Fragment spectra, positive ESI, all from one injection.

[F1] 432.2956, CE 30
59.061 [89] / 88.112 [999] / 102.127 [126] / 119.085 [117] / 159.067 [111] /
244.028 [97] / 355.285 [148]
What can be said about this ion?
Ion formula probably C22H42NO7+. The spectrum may be mixed. RT 1157 s.
Structure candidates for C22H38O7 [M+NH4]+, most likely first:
- Ascorbyl palmitate, CCCCCCCCCCCCCCCC(=O)OCC(O)C1OC(=O)C(O)=C1O: 14%
- not listed: 86%
Annotated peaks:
- 88.112 C5H14N+
- 102.127 C6H16N+
- 119.085 C9H11+
- 159.067 C10H9NO+•

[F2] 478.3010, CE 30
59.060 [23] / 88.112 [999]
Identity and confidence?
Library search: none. Candidate ion formulas, none certain: C23H44NO9+, score 0.48. Low-mass fragments fit 88.112 C5H14N+. The spectrum may be mixed. RT 1156 s.

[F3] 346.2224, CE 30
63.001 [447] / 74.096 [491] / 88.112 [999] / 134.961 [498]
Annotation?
Ion formula probably C17H32NO6+. A better scan would help confirm this. RT 1156 s.
Structure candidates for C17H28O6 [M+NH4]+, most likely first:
- CCCCCCCCCCC(C(=O)O)C1(C(=O)O)CCC(=O)O1: 21%
- not listed: 79%
Annotated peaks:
- 74.096 C4H12N+
- 88.112 C5H14N+

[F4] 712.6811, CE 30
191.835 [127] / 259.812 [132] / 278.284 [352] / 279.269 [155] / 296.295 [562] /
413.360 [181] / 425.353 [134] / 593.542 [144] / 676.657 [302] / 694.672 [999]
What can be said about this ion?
The ion is C44H90NO5+. RT 1157 s.

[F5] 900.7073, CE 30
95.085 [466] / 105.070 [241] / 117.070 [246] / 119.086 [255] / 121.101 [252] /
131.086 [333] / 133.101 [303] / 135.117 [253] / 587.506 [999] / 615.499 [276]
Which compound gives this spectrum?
Ion formula probably C58H94NO6+. The spectrum may be mixed. RT 1159 s.
Annotated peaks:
- 95.085 C7H11+
- 105.070 C8H9+
- 117.070 C9H9+
- 119.086 C9H11+
- 121.101 C9H13+
- 131.086 C10H11+
- 133.101 C10H13+
- 135.117 C10H15+
- 587.506 C41H65NO+•
- 615.499 C39H67O5+

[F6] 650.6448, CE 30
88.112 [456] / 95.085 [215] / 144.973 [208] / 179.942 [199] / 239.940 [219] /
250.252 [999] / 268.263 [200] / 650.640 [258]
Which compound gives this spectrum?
A weak lead: Cer 42:1;O2, C42H83NO3, [M+H]+. RT 1155 s.
Annotated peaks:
- 88.112 C5H14N+
- 95.085 C7H11+
- 250.252 C17H32N+
- 268.263 C17H34NO+
- 650.640 precursor

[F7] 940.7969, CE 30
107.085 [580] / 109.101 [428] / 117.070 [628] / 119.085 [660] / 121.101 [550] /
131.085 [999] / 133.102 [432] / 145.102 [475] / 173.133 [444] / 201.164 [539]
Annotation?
Ion formula probably C59H106NO7+. The spectrum may be mixed. RT 1158 s.
Annotated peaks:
- 107.085 C8H11+
- 109.101 C8H13+
- 117.070 C9H9+
- 119.085 C9H11+
- 121.101 C9H13+
- 131.085 C10H11+
- 133.102 C10H13+
- 145.102 C11H13+
- 173.133 C13H17+
- 201.164 C15H21+

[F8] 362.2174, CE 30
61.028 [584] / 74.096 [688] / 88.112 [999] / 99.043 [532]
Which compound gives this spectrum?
Ion formula probably C17H32NO7+. A better scan would help confirm this. RT 1157 s.
Annotated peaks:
- 61.028 C2H5O2+
- 99.043 C5H7O2+

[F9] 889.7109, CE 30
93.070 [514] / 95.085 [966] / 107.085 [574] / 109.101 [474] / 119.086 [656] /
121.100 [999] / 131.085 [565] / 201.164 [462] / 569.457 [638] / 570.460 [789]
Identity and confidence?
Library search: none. No confident formula. Low-mass fragments fit 131.085 C10H11+, 109.101 C8H13+, 107.085 C8H11+, 95.085 C7H11+, 93.070 C7H9+. RT 1158 s.

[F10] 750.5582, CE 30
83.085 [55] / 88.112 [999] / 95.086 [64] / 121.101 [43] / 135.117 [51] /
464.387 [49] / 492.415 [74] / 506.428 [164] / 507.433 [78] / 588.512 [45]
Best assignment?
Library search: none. No confident formula. Low-mass fragments fit 135.117 C10H15+, 95.086 C7H11+, 88.112 C5H14N+, 83.085 C6H11+. The spectrum may be mixed. RT 1157 s.

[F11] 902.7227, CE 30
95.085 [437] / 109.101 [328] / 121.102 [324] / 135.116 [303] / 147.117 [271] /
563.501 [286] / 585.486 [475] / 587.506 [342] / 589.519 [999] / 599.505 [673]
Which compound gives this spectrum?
Ion formula probably C58H96NO6+. A better scan would help confirm this. The spectrum may be mixed. RT 1156 s.
Annotated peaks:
- 95.085 C7H11+
- 109.101 C8H13+
- 121.102 C9H13+
- 135.116 C10H15+
- 147.117 C11H15+
- 563.501 C36H67O4+
- 585.486 C38H65O4+
- 587.506 C41H65NO+•
- 589.519 C38H69O4+
- 599.505 C42H65NO+•

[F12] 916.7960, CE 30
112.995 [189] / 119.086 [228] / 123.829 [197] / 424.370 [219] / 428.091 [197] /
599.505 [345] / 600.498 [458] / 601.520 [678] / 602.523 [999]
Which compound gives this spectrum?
Ion formula probably C57H106NO7+. RT 1157 s.

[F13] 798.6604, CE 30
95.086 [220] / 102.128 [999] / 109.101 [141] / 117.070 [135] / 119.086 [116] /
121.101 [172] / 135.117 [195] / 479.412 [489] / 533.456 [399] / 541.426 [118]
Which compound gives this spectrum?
Ion formula probably C50H88NO6+. Likely class: Glycerolipids. RT 1158 s.
Annotated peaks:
- 95.086 C7H11+
- 109.101 C8H13+
- 117.070 C9H9+
- 119.086 C9H11+
- 121.101 C9H13+
- 135.117 C10H15+
- 479.412 C33H53NO+•
- 533.456 C34H61O4+
- 541.426 C35H57O4+

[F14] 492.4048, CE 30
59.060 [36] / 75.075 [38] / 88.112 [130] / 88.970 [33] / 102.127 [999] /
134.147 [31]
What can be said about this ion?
Ion formula probably C30H54NO4+. RT 1155 s.
Annotated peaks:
- 88.112 C5H14N+
- 102.127 C6H16N+

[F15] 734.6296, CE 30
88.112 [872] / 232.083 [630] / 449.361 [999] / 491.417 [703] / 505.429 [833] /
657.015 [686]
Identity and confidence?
Ion formula probably C45H84NO6+. RT 1156 s.
Annotated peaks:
- 449.361 C28H49O4+

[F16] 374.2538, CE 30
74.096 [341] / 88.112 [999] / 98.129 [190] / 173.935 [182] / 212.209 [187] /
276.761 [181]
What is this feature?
Ion formula probably C19H36NO6+. A better scan would help confirm this. The spectrum may be mixed. RT 1158 s.
Annotated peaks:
- 74.096 C4H12N+
- 88.112 C5H14N+

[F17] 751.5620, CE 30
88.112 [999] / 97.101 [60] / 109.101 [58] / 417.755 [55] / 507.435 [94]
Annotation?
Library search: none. Candidate ion formulas, none certain: C46H75N2O6+, score 0.16. Low-mass fragments fit 109.101 C8H13+, 97.101 C7H13+, 88.112 C5H14N+. The spectrum may be mixed. RT 1158 s.

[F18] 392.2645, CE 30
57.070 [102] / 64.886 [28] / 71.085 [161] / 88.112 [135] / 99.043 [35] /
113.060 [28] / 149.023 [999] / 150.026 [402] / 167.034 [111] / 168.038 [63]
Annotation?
Ion formula probably C19H38NO7+. This ion alone may not settle the call. The spectrum may be mixed. RT 1157 s.
Annotated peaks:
- 57.070 C4H9+
- 71.085 C5H11+
- 88.112 C5H14N+
- 149.023 C8H5O3+
- 167.034 C8H7O4+

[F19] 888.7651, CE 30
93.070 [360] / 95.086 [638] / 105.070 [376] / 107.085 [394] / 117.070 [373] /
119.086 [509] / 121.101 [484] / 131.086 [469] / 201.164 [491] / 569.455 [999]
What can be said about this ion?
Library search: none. No confident formula. Low-mass fragments fit 131.086 C10H11+, 121.101 C9H13+, 119.086 C9H11+, 117.070 C9H9+, 107.085 C8H11+, 105.070 C8H9+, 95.086 C7H11+, 93.070 C7H9+. The spectrum may be mixed. RT 1157 s.

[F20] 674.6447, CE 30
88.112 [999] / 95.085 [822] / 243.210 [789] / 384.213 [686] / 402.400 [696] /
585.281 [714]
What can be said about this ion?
The ion is C44H84NO3+. A better scan would help confirm this. RT 1155 s.
Annotated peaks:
- 95.085 C7H11+
- 243.210 C18H27+

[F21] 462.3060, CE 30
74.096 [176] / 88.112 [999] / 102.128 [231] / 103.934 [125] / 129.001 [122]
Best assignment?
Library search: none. Candidate ion formulas, none certain: C23H44NO8+, score 0.84. Low-mass fragments fit 102.128 C6H16N+, 88.112 C5H14N+, 74.096 C4H12N+. RT 1159 s.

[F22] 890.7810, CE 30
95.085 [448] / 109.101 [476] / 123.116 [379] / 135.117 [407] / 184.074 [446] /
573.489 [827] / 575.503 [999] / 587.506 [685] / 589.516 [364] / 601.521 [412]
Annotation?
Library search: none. No confident formula. Low-mass fragments fit 123.116 C9H15+, 109.101 C8H13+, 95.085 C7H11+. RT 1156 s.

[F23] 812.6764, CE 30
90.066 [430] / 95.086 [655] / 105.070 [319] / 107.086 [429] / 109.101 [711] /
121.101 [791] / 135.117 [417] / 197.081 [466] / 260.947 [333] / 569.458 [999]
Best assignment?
Ion formula probably C51H90NO6+. Likely class: Glycerolipids. RT 1157 s.
Annotated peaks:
- 95.086 C7H11+
- 105.070 C8H9+
- 107.086 C8H11+
- 109.101 C8H13+
- 121.101 C9H13+
- 135.117 C10H15+
- 197.081 C10H13O4+

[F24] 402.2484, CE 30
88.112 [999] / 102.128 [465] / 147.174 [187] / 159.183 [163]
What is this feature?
Ion formula probably C20H36NO7+. This ion alone may not settle the call. The spectrum may be mixed. RT 1155 s.
Annotated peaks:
- 88.112 C5H14N+
- 102.128 C6H16N+

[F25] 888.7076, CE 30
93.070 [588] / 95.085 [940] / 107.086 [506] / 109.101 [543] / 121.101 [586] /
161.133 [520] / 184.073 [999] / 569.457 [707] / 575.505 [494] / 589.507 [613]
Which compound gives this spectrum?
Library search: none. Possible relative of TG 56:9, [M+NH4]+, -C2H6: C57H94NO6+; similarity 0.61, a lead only. No confident formula. Low-mass fragments fit 121.101 C9H13+, 109.101 C8H13+, 107.086 C8H11+, 95.085 C7H11+, 93.070 C7H9+. RT 1156 s.

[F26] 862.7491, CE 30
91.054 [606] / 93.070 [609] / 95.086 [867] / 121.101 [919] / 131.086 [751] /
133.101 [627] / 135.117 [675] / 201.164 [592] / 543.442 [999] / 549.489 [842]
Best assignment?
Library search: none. No confident formula. Low-mass fragments fit 133.101 C10H13+, 131.086 C10H11+, 121.101 C9H13+, 95.086 C7H11+, 91.054 C7H7+. Possible markers: 91.054 (benzyl or tropylium). RT 1158 s.

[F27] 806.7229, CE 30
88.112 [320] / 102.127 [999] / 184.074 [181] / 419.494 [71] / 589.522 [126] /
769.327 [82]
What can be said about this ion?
Ion formula probably C50H96NO6+. RT 1155 s.
Annotated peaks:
- 184.074 C9H12O4+•

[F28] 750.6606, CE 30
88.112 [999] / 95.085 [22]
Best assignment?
Ion formula probably C46H88NO6+. Likely class: Glycerolipids. RT 1155 s.

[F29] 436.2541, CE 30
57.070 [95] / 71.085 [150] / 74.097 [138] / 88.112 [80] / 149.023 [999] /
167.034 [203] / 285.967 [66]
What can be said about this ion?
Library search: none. No confident formula. Low-mass fragments fit 88.112 C5H14N+, 74.097 C4H12N+, 71.085 C5H11+, 57.070 C4H9+. The spectrum may be mixed. RT 1156 s.

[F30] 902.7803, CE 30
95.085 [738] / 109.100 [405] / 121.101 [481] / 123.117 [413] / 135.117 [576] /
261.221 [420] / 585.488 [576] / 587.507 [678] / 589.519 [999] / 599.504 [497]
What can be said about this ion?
Ion C56H104NO7+, likely [M+NH4]+ of C56H100O7; structure open. Likely class: Glycerolipids. RT 1157 s.
Annotated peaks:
- 95.085 C7H11+
- 109.100 C8H13+
- 121.101 C9H13+
- 123.117 C9H15+
- 135.117 C10H15+
- 261.221 C18H29O+
- 585.488 C38H65O4+
- 589.519 C38H69O4+
- 599.504 C39H67O4+

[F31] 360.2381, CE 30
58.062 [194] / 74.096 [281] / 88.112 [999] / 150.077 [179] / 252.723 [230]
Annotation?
Ion formula probably C18H34NO6+. This ion alone may not settle the call. RT 1159 s.
Annotated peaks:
- 74.096 C4H12N+
- 88.112 C5H14N+

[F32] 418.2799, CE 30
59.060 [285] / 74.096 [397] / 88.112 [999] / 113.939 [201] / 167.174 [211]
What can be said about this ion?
Ion formula probably C21H40NO7+. A better scan would help confirm this. The spectrum may be mixed. RT 1154 s.
Annotated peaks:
- 74.096 C4H12N+
- 88.112 C5H14N+

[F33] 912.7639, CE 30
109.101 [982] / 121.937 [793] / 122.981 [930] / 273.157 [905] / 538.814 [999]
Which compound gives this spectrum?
Ion formula probably C57H102NO7+. A better scan would help confirm this. RT 1155 s.

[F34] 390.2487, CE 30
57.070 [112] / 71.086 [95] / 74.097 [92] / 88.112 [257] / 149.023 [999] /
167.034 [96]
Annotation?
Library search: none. No confident formula. Low-mass fragments fit 88.112 C5H14N+, 74.097 C4H12N+, 71.086 C5H11+, 57.070 C4H9+. RT 1158 s.

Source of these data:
Sample origin: Caenorhabditis elegans
Instrument: Thermo Orbitrap ID-X Tribrid
Material: whole worms (day 1 adults)
Medium: NGM plates with OP50, 51 mM NaCl
Genotype: wild type
Time: day 1 adult
Method: positive mode lipidomics, C18
Run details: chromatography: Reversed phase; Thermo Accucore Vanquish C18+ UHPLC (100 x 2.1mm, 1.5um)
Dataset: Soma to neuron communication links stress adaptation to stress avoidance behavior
